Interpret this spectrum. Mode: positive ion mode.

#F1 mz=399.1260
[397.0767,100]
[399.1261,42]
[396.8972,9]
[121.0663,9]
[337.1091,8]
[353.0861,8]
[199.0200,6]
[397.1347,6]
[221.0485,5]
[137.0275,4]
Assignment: Best ion formula, uncertain: C16H24NaO10+. This ion alone may not settle the call. Some main peaks are unassigned, so the spectrum may be mixed. Elutes at 58 s.

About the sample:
Organism or sample type: Citrus sinensis
MS platform: maXis 4G
Preparation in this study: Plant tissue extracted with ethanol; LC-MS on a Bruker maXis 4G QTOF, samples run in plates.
Hlb disease rating: 2
Health: Unclassified
Genotype: rootstock: Swingle
Material: Budwood
Strain: Valencia
Study: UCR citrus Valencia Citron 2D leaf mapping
